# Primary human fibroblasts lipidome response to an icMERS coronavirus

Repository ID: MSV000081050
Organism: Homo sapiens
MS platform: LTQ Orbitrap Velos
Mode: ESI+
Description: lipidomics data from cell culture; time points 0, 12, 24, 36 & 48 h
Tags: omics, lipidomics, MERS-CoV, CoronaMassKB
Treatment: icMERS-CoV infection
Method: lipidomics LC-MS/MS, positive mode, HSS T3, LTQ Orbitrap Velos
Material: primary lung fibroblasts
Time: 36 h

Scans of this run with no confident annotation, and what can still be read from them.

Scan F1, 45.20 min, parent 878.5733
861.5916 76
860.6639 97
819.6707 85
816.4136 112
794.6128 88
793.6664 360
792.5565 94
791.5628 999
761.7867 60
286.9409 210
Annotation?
Best ion formula, uncertain: C45H85NO13P+. This ion alone may not settle the call.

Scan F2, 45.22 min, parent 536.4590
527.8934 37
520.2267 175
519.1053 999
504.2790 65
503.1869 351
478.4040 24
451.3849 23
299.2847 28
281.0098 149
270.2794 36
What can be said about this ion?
Reads as siloxane background ion. This scan alone may not settle the call. (p = 0.93)

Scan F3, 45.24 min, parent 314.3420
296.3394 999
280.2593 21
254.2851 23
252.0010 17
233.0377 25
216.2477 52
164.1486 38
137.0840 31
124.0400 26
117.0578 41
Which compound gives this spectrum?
Best ion formula, uncertain: C20H44NO+. This scan alone may not settle the call. Much of the strong signal is not assigned to this ion.

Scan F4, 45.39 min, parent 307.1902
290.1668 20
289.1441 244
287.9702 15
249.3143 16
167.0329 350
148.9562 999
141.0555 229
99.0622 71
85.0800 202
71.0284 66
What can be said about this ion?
Best ion formula, uncertain: C18H27O4+. This scan alone may not settle the call. Much of the strong signal is not assigned to this ion.

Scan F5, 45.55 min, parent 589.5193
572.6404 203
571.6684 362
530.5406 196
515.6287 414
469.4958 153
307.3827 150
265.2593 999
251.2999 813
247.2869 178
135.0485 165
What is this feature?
Ion formula C38H69O4+; adduct and structure open. This scan alone may not settle the call. Much of the strong signal is not assigned to this ion.

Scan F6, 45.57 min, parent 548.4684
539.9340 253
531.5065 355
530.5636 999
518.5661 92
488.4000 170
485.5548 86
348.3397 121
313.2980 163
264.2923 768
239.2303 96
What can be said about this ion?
Best ion formula, uncertain: C34H62NO4+. This scan alone may not settle the call. Much of the strong signal is not assigned to this ion.

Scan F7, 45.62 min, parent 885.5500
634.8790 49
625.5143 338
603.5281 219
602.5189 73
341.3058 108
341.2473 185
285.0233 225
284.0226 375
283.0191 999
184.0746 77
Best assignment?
A weak lead: PI 36:2, C45H83O13P, [M+Na]+. (p = 0.52).
Peaks: 341.3058 C21H41O3+; 341.2473 C23H33O2+; 283.0191 C6H13NaO9P+

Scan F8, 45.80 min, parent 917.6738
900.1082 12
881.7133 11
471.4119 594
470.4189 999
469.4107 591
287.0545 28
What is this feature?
Best ion formula, uncertain: C53H94N2O8P+. This scan alone may not settle the call. (p = 0.71).
Peaks: 470.4189 C28H56NO4+

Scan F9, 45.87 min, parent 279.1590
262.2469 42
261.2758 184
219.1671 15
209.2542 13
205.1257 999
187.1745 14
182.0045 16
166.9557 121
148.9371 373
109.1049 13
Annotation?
Ion formula C16H23O4+; adduct and structure open. This scan alone may not settle the call. Much of the strong signal is not assigned to this ion.

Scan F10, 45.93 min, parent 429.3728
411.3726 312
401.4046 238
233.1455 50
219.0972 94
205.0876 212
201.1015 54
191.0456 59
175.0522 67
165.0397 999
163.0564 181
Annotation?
Ion formula C29H49O2+; adduct and structure open. This scan alone may not settle the call. Much of the strong signal is not assigned to this ion.

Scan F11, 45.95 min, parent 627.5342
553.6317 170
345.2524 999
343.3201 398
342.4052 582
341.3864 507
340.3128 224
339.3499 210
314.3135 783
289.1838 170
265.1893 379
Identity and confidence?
Best ion formula, uncertain: C41H71O4+. Much of the strong signal is not assigned to this ion.

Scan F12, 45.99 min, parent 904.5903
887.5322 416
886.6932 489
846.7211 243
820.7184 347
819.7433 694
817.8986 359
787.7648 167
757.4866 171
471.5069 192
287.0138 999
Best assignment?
Best ion formula, uncertain: C47H87NO13P+.

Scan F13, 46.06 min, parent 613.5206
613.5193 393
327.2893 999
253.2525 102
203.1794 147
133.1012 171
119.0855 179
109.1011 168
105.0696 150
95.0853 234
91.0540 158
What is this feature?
Best ion formula, uncertain: C40H69O4+.
Peaks: 613.5193 C40H69O4+ (precursor); 327.2893 C20H39O3+; 253.2525 C17H33O+; 203.1794 C15H23+; 133.1012 C10H13+; 119.0855 C9H11+; 109.1011 C8H13+; 105.0696 C8H9+; 95.0853 C7H11+; 91.0540 C7H7+

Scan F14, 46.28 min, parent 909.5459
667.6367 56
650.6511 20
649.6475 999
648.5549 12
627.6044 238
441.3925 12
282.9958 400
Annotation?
Best ion formula, uncertain: C47H83NaO13P+. This ion alone may not settle the call. Much of the strong signal is not assigned to this ion.

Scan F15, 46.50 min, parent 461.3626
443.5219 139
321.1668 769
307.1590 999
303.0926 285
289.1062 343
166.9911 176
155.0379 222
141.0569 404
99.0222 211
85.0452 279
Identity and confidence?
Ion formula C29H49O4+; adduct and structure open. This scan alone may not settle the call. Much of the strong signal is not assigned to this ion.
